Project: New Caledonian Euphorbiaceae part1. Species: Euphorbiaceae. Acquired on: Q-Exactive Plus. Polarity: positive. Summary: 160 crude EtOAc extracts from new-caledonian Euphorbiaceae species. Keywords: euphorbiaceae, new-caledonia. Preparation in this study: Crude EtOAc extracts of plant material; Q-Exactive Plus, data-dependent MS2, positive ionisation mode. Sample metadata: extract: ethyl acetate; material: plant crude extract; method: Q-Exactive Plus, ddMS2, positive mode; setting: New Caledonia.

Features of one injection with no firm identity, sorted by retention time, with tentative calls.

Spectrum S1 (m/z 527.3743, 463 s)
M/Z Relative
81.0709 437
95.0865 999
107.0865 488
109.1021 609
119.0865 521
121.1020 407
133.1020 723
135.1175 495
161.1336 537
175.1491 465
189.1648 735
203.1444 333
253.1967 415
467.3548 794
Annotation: By mass alone: 161.1336 C12H17+, 119.0865 C9H11+, 109.1021 C8H13+, 107.0865 C8H11+, 95.0865 C7H11+, 81.0709 C6H9+. Formula: undetermined. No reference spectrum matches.

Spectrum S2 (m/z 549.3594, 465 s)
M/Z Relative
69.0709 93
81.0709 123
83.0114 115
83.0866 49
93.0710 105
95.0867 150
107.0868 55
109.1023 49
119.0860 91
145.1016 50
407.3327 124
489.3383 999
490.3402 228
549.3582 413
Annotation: By mass alone: 119.0860 C9H11+, 107.0868 C8H11+, 95.0867 C7H11+, 93.0710 C7H9+, 81.0709 C6H9+, 69.0709 C5H9+. Formula: undetermined. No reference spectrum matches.

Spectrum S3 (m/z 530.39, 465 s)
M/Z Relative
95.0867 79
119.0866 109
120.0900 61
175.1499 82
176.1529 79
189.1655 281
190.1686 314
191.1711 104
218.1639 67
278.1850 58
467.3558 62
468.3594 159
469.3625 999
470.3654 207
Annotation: Tentative composition C33H53O5+. The selected precursor is its M+1 isotope peak.

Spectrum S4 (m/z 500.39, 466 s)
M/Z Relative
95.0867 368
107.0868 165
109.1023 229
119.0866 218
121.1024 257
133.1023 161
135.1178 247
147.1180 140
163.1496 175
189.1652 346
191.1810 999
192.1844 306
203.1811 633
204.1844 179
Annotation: By mass alone: 163.1496 C12H19+, 119.0866 C9H11+, 109.1023 C8H13+, 107.0868 C8H11+, 95.0867 C7H11+. Formula: undetermined. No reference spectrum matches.

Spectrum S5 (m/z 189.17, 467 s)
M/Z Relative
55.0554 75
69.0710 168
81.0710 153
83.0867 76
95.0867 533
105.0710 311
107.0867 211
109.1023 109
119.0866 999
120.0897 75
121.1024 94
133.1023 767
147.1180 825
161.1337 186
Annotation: Possibly a dimer of the ion at 95.0867. Formula: undetermined. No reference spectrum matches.

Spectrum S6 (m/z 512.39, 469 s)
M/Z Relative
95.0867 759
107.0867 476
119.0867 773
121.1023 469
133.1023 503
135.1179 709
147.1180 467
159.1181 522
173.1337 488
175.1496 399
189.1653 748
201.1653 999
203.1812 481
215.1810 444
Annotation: By mass alone: 173.1337 C13H17+, 119.0867 C9H11+, 107.0867 C8H11+, 95.0867 C7H11+. Formula: undetermined. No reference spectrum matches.

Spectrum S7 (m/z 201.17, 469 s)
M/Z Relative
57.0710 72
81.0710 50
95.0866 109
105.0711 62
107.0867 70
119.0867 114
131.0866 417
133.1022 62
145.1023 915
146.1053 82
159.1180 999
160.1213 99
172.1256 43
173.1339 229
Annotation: By mass alone: 57.0710 C4H9+. Formula: undetermined. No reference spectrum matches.

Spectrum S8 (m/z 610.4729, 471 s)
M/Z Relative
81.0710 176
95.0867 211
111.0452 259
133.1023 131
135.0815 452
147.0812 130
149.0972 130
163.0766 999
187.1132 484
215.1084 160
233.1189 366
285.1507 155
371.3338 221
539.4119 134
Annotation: By mass alone: 149.0972 C10H13O+, 111.0452 C6H7O2+, 95.0867 C7H11+, 81.0710 C6H9+. Formula: undetermined. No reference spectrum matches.

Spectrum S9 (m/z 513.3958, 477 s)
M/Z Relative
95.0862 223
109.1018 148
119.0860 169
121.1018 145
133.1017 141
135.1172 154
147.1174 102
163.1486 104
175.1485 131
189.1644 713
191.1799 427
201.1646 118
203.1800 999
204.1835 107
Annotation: By mass alone: 163.1486 C12H19+, 119.0860 C9H11+, 109.1018 C8H13+, 95.0862 C7H11+. Formula: undetermined. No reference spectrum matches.

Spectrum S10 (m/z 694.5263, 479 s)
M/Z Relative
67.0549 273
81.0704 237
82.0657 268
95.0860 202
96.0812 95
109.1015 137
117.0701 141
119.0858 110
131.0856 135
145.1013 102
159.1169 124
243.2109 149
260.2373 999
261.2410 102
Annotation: By mass alone: 131.0856 C10H11+, 119.0858 C9H11+, 117.0701 C9H9+, 109.1015 C8H13+, 96.0812 C6H10N+, 95.0860 C7H11+, 82.0657 C5H8N+, 81.0704 C6H9+, 67.0549 C5H7+. Formula: undetermined. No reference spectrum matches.

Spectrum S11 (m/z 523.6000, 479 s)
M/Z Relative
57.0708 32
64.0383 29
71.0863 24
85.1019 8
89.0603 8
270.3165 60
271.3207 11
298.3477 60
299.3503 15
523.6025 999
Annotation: By mass alone: 89.0603 C4H9O2+, 85.1019 C6H13+, 71.0863 C5H11+, 57.0708 C4H9+. Formula: undetermined. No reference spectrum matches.

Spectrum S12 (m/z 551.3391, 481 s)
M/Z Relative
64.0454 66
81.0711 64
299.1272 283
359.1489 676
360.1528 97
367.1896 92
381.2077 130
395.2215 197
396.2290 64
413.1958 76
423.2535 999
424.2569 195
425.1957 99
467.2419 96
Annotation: By mass alone: 81.0711 C6H9+. Formula: undetermined. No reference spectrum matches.

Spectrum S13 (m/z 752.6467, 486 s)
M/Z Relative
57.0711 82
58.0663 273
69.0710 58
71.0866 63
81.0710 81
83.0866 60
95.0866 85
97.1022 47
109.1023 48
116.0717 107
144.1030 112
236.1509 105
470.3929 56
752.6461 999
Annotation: By mass alone: 116.0717 C5H10NO2+, 109.1023 C8H13+, 97.1022 C7H13+, 95.0866 C7H11+, 83.0866 C6H11+, 81.0710 C6H9+, 71.0866 C5H11+, 69.0710 C5H9+, 58.0663 C3H8N+, 57.0711 C4H9+. Formula: undetermined. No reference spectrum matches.

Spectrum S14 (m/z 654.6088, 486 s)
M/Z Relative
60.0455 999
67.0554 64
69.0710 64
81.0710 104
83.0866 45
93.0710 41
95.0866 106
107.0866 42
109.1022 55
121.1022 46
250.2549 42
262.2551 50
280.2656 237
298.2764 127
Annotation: By mass alone: 109.1022 C8H13+, 95.0866 C7H11+, 81.0710 C6H9+, 69.0710 C5H9+, 67.0554 C5H7+, 60.0455 C2H6NO+. Formula: undetermined. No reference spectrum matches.

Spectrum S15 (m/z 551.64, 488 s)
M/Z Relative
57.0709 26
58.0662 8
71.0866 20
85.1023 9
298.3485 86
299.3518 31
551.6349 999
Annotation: By mass alone: 85.1023 C6H13+, 71.0866 C5H11+, 58.0662 C3H8N+, 57.0709 C4H9+. Formula: undetermined. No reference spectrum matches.

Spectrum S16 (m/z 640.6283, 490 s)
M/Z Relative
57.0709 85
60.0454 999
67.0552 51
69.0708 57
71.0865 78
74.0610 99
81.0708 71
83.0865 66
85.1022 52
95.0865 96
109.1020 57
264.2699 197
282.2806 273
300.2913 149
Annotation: By mass alone: 109.1020 C8H13+, 95.0865 C7H11+, 85.1022 C6H13+, 83.0865 C6H11+, 81.0708 C6H9+, 74.0610 C3H8NO+, 71.0865 C5H11+, 69.0708 C5H9+, 67.0552 C5H7+, 60.0454 C2H6NO+, 57.0709 C4H9+. Formula: undetermined. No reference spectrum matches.

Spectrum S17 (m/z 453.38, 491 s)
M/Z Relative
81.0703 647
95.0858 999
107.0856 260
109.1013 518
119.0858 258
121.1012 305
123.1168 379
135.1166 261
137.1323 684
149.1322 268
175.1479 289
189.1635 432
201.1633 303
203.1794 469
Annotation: By mass alone: 119.0858 C9H11+, 109.1013 C8H13+, 107.0856 C8H11+, 95.0858 C7H11+, 81.0703 C6H9+. Formula: undetermined. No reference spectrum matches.

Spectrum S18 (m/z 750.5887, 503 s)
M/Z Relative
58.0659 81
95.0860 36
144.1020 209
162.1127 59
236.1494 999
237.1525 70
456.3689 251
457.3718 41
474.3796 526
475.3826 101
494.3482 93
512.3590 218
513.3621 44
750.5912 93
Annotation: By mass alone: 58.0659 C3H8N+. Formula: undetermined. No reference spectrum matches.

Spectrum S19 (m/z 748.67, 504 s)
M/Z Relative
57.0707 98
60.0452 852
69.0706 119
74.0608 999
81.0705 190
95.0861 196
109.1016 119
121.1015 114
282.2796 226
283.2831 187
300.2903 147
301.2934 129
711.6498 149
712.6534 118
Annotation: By mass alone: 109.1016 C8H13+, 95.0861 C7H11+, 81.0705 C6H9+, 74.0608 C3H8NO+, 69.0706 C5H9+, 60.0452 C2H6NO+, 57.0707 C4H9+. Formula: undetermined. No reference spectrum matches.

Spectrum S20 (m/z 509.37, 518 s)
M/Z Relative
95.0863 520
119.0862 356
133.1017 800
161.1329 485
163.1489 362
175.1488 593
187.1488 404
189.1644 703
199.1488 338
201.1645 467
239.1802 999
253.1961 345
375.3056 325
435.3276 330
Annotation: By mass alone: 163.1489 C12H19+, 161.1329 C12H17+, 119.0862 C9H11+, 95.0863 C7H11+. Formula: undetermined. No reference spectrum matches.

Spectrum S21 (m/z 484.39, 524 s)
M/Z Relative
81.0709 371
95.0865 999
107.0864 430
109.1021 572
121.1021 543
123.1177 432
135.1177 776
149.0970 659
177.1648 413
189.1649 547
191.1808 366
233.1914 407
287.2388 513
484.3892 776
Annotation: Tentative composition C32H51O3+. The selected precursor is its M+1 isotope peak. Confidence 0.75.

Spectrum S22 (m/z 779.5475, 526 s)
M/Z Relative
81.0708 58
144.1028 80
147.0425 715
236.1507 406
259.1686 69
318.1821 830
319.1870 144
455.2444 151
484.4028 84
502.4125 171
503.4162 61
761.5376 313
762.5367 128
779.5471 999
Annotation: By mass alone: 81.0708 C6H9+. Formula: undetermined. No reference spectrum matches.

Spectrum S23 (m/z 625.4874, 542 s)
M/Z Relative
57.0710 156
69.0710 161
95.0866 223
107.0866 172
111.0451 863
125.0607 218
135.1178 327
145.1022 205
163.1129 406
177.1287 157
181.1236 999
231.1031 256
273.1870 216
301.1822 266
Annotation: By mass alone: 111.0451 C6H7O2+, 107.0866 C8H11+, 95.0866 C7H11+, 69.0710 C5H9+, 57.0710 C4H9+. Formula: undetermined. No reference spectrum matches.

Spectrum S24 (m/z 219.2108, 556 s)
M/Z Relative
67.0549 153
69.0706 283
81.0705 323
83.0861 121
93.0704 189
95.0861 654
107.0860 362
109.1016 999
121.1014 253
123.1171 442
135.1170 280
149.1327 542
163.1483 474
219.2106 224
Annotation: By mass alone: 163.1483 C12H19+, 149.1327 C11H17+, 109.1016 C8H13+, 107.0860 C8H11+, 95.0861 C7H11+, 93.0704 C7H9+, 83.0861 C6H11+, 81.0705 C6H9+, 69.0706 C5H9+, 67.0549 C5H7+. Formula: undetermined. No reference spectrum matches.

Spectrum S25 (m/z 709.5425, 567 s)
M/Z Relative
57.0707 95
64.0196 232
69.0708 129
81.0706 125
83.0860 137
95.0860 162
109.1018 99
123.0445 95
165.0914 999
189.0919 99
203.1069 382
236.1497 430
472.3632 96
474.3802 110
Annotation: By mass alone: 109.1018 C8H13+, 95.0860 C7H11+, 83.0860 C6H11+, 81.0706 C6H9+, 69.0708 C5H9+, 64.0196 C4H2N+, 57.0707 C4H9+. Formula: undetermined. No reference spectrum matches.

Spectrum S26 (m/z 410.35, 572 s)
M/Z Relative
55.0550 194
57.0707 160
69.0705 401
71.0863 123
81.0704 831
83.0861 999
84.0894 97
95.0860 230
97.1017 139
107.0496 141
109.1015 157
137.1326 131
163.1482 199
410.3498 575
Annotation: Tentative composition C29H45O+. The selected precursor is its M+1 isotope peak. Confidence 0.69.

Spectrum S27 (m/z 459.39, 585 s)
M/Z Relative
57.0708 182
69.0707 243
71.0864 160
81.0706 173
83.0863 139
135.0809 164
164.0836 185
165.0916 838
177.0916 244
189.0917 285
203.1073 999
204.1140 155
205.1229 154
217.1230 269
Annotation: By mass alone: 83.0863 C6H11+, 81.0706 C6H9+, 71.0864 C5H11+, 69.0707 C5H9+, 57.0708 C4H9+. Formula: undetermined. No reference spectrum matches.

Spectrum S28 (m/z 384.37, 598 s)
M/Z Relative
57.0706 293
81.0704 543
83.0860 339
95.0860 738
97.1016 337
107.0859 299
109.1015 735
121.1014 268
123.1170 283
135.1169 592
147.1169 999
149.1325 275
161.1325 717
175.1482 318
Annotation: Tentative composition C28H47+. The selected precursor is its M+1 isotope peak. Confidence 0.71.

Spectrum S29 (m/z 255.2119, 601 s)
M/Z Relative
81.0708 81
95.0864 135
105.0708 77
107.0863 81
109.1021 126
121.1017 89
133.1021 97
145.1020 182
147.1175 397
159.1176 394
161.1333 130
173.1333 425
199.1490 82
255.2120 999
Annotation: By mass alone: 173.1333 C13H17+, 161.1333 C12H17+, 109.1021 C8H13+, 107.0863 C8H11+, 105.0708 C8H9+, 95.0864 C7H11+, 81.0708 C6H9+. Formula: undetermined. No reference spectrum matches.
